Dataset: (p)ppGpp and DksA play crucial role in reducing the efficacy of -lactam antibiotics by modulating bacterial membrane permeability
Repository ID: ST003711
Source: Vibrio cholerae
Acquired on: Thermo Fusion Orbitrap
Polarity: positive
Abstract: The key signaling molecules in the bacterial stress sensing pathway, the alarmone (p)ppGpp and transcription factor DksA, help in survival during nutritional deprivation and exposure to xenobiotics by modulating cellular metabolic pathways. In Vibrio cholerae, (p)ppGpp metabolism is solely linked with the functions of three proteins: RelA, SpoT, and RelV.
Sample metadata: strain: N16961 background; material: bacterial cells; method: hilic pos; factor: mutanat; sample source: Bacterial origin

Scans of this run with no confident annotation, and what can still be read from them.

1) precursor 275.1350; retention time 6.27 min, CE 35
59.050/1.00[C3H7O+] 57.070/0.45[C4H9+] 71.086/0.41[C5H11+] 85.102/0.34[C6H13+] 275.136/0.11[C10H19N4O5+ precursor] 70.066/0.10[C4H8N+]
69.070/0.04 117.091/0.04 175.119/0.03
ID: Likely formula C10H18N4O5 ([M+H]+, ion C10H19N4O5+). Class: Carboxylic acids and derivatives. This scan alone may not settle the call. Estimated probability 0.93. The spectrum may be mixed.

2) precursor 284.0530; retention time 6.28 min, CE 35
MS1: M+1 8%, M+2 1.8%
126.056/1.00[C6H8NO2+] 168.066/0.52 98.061/0.43[C5H8NO+] 206.022/0.40[C6H9NO5P+ loss of C2H6O3] 108.045/0.36[C6H6NO+] 84.045/0.26[C4H6NO+]
109.029/0.25[C6H5O2+] 70.065/0.19[C4H8N+] 138.055/0.17[C7H8NO2+] 81.034/0.15[C5H5O+] 150.055/0.13[C8H8NO2+] 152.057/0.12
248.033/0.10[C8H11NO6P+ loss of 2 H2O] 108.041/0.08 133.157/0.08 254.025/0.07 71.049/0.06[C4H7O+] 50.014/0.06
ID: Likely N-Acetyl-D-Glucosamine 6-Phosphate, CC(=O)NC1C(O)OC(COP(=O)(O)O)C(O)C1O (C8H16NO9P, [M+H-H2O]+). Estimated probability 0.74.
Possible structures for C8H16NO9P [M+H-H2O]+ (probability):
- N-Acetyl-D-Glucosamine 6-Phosphate, CC(=O)NC1C(O)OC(COP(=O)(O)O)C(O)C1O: 74%
- not listed: 26%

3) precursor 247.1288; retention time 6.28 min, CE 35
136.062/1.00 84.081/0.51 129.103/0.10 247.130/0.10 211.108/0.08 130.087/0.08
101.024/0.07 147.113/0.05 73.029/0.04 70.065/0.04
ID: Best ion formula, uncertain: C10H19N2O5+. The spectrum may be mixed.

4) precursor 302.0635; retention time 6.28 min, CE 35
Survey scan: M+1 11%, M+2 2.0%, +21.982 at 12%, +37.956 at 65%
126.056/1.00[C6H8NO2+] 168.066/0.45 206.022/0.40[C6H9NO5P+ loss of C2H8O4] 108.045/0.34[C6H6NO+] 98.061/0.30[C5H8NO+] 84.045/0.29[C4H6NO+]
138.056/0.28[C7H8NO2+] 150.056/0.23[C8H8NO2+] 248.033/0.17[C8H11NO6P+ loss of 3 H2O] 284.054/0.16[C8H15NO8P+ loss of H2O] 109.029/0.16[C6H5O2+] 81.034/0.12[C5H5O+]
70.065/0.12[C4H8N+] 80.050/0.09[C5H6N+] 140.995/0.08[C2H6O5P+] 98.984/0.06[H4O4P+] 96.045/0.06[C5H6NO+] 124.040/0.05[C6H6NO2+]
68.050/0.04[C4H6N+] 144.066/0.04 122.061/0.03 100.076/0.03
ID: Likely N-Acetyl-D-Glucosamine 6-Phosphate, CC(=O)NC1C(O)OC(COP(=O)(O)O)C(O)C1O (C8H16NO9P, [M+H]+). Class: Organooxygen compounds. Estimated probability 0.72.
Possible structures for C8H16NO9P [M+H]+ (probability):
- N-Acetyl-D-Glucosamine 6-Phosphate, CC(=O)NC1C(O)OC(COP(=O)(O)O)C(O)C1O: 72%
- CC(=O)NC(C=O)C(O)C(O)C(O)COP(=O)(O)O: 3%
- not listed: 25%

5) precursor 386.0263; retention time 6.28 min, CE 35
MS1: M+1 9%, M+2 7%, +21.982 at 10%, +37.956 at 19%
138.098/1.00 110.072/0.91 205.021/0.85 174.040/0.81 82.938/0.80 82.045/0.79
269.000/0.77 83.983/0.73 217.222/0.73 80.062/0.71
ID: Ion formula C10H14KN5O7P+; adduct and structure open. This ion alone may not settle the call.

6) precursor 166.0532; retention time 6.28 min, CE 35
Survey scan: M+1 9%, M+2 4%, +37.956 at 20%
74.024/1.00[C2H4NO2+ loss of C3H8OS] 56.050/0.53[C3H6N+] 120.081/0.32 75.027/0.22 102.055/0.12[C4H8NO2+ from *CCC(N)C(=O)O] 103.055/0.11
149.027/0.09[C5H9O3S+ loss of NH3] 94.865/0.05 52.009/0.05 53.994/0.05 57.042/0.05 166.053/0.05[C5H12NO3S+ precursor]
ID: Likely Methionine sulfoxide, C[S+]([O-])CCC(N)C(=O)O (C5H11NO3S, [M+H]+). Class: Carboxylic acids and derivatives. Estimated probability 0.87.
Possible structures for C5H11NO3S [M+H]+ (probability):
- Methionine sulfoxide, C[S+]([O-])CCC(N)C(=O)O: 87%
- not listed: 13%

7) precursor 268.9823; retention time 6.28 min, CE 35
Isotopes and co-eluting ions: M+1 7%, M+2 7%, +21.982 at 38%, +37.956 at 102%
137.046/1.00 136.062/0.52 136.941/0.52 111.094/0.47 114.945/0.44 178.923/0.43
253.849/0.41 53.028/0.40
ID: Best ion formula, uncertain: C5H11KO8P+. This ion alone may not settle the call. Some main peaks are unassigned, so the spectrum may be mixed.

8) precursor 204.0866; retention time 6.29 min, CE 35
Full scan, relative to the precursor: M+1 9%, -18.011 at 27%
138.056/1.00[C7H8NO2+ loss of CH6O3] 70.066/0.72[C4H8N+] 71.069/0.37 144.066/0.31[C6H10NO3+ loss of C2H4O2] 126.055/0.25[C6H8NO2+ loss of C2H6O3] 96.045/0.24[C5H6NO+]
98.060/0.19[C5H8NO+] 86.097/0.15[C5H12N+] 112.112/0.15 84.081/0.12[C5H10N+] 60.045/0.09[C2H6NO+] 109.029/0.08[C6H5O2+ loss of C2H9NO3]
58.931/0.08
ID: [M+H-H2O]+ of C8H15NO6; a weak lead is N-acetylglucosamine, CC(=O)NC1C(O)OC(CO)C(O)C1O or something close to it. Class: Organooxygen compounds. Estimated probability 0.69.
Possible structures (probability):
- N-acetylglucosamine, CC(=O)NC1C(O)OC(CO)C(O)C1O as [M+H-H2O]+: 22%
- N-Acetyl-D-Mannosamine, CC(=O)NC(C=O)C(O)C(O)C(O)CO as [M+H-H2O]+: 12%
- CC(=O)NC1C2OCC(O2)C(O)C1O as [M+H]+: 10%
- CC(=O)NC1C(O)C(O)OC(CO)C1O as [M+H-H2O]+: 4%
- not listed: 52%

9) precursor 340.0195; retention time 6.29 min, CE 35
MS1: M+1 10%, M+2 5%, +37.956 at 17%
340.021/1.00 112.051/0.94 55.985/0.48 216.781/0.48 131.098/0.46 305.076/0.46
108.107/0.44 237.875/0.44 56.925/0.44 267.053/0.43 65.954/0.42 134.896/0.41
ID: Ion formula C8H16KNO9P+; adduct and structure open. This ion alone may not settle the call. Some main peaks are unassigned, so the spectrum may be mixed.

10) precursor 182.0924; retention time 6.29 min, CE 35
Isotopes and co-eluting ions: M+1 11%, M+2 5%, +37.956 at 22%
109.076/1.00[C6H9N2+ loss of C2H3NO2] 95.061/0.85[C5H7N2+ loss of C3H5NO2] 182.092/0.54[C8H12N3O2+ precursor] 136.088/0.33[C7H10N3+ loss of CH2O2] 149.995/0.30 52.078/0.26
106.932/0.26 82.037/0.25 149.977/0.25 137.898/0.25 149.969/0.24
ID: Best ion formula, uncertain: C8H12N3O2+. Estimated probability 0.72.
Possible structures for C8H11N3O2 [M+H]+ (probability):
- Cn1cnc2c1CC(C(=O)O)NC2: 5%
- Cc1cnc2n1CC(C(=O)O)NC2: 3%
- CNC(Cc1cccnn1)C(=O)O (in silico): 3%
- not listed: 89%

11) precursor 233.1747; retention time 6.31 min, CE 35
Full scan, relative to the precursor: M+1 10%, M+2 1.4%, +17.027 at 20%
57.034/1.00[C3H5O+] 59.049/0.29[C3H7O+] 174.382/0.08 210.632/0.08 116.279/0.07 75.843/0.07
55.302/0.07 103.257/0.07 72.247/0.07 53.679/0.07 106.791/0.06 78.321/0.06
63.738/0.06 51.809/0.06
ID: Ion formula C12H25O4+; adduct and structure open. Estimated probability 0.99.

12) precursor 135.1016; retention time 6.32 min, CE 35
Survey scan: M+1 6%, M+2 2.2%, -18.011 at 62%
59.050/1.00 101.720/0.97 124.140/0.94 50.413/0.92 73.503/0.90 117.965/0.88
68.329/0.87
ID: Likely formula C6H14O3 ([M+H]+, ion C6H15O3+). Some main peaks are unassigned, so the spectrum may be mixed.

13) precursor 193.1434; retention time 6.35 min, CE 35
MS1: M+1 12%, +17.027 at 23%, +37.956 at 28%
59.050/1.00[C3H7O+] 57.034/0.05[C3H5O+] 149.082/0.04[C6H13O4+ loss of C3H8] 54.756/0.04 103.713/0.04 60.782/0.04
56.256/0.04 87.469/0.04 64.307/0.04
ID: Likely formula C9H20O4 ([M+H]+, ion C9H21O4+). Estimated probability 0.72.
Possible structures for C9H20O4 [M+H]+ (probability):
- 2-[2-(2-hydroxypropoxy)propoxy]propan-1-ol, CC(O)COC(C)COC(C)CO: 30%
- 3-[3-(3-hydroxypropoxy)propoxy]propan-1-ol, OCCCOCCCOCCCO: 12%
- CC(CO)OCCCOCCCO (in silico): 3%
- not listed: 55%

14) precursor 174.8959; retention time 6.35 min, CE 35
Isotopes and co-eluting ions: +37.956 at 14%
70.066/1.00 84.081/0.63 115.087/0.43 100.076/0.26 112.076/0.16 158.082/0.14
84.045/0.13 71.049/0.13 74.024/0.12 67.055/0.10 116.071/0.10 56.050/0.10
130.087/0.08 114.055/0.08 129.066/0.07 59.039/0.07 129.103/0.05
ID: No formula scored well. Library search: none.

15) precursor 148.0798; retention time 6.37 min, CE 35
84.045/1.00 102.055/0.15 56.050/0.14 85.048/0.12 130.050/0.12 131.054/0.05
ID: Likely Glutamine, NC(=O)CCC(N)C(=O)O (C5H10N2O3, [M+H]+). Class: Carboxylic acids and derivatives. What was isolated is the M+1 isotope of that ion. Estimated probability 0.85. The spectrum may be mixed.

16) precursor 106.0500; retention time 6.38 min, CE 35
60.045/1.00[C2H6NO+ loss of CH2O2] 88.040/0.12[C3H6NO2+ loss of H2O] 61.876/0.05 72.944/0.05 55.776/0.04 70.340/0.04
79.614/0.04
ID: Likely formula C3H7NO3 ([M+H]+, ion C3H8NO3+). Estimated probability 0.95.
Possible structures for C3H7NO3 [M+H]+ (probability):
- SERINE, NC(CO)C(=O)O: 15%
- 1-amino-1,3-dihydroxypropan-2-one, NC(O)C(=O)CO: 7%
- 2,2-dihydroxypropanamide, CC(O)(O)C(N)=O: 6%
- 2-amino-2-hydroxypropanoic acid, CC(N)(O)C(=O)O: 4%
- (1-amino-1-hydroxyethyl) formate, CC(N)(O)OC=O: 3%
- not listed: 65%

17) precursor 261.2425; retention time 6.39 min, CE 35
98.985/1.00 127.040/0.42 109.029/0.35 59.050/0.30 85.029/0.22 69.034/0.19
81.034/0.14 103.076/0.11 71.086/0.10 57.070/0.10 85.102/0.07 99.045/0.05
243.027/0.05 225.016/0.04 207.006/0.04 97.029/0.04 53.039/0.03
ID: Ion formula C15H33O3+; adduct and structure open. This scan alone may not settle the call. The spectrum may be mixed.

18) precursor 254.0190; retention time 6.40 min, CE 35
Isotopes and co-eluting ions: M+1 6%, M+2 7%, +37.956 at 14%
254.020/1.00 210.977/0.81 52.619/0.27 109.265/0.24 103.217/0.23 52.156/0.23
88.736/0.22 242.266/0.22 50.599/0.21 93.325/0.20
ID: Ion formula C5H14KNO6P+; adduct and structure open. This ion alone may not settle the call.

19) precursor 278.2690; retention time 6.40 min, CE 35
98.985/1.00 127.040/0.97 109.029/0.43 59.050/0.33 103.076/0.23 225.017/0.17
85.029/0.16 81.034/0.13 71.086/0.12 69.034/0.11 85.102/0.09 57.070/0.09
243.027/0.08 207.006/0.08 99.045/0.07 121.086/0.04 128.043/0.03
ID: Best ion formula, uncertain: C15H36NO3+. The spectrum may be mixed.

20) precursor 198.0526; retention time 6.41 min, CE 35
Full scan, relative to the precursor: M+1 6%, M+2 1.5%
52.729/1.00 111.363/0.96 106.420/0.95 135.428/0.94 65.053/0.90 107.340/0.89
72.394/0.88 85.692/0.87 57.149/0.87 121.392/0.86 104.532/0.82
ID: Ion formula C5H13NO5P+; adduct and structure open. This ion alone may not settle the call. Some main peaks are unassigned, so the spectrum may be mixed.

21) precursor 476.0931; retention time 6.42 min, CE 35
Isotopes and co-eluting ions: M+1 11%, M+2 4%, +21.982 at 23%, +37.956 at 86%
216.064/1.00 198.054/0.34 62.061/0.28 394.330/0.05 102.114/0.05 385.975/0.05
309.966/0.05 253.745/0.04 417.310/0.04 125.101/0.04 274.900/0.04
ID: No formula scored well. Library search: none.

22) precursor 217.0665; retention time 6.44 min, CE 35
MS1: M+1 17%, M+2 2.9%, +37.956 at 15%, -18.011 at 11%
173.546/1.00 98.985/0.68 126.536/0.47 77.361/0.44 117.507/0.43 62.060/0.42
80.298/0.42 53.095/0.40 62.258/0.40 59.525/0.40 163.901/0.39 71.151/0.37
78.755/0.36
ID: Ion formula C5H15NO6P+; adduct and structure open. What was isolated is the M+1 isotope of that ion.
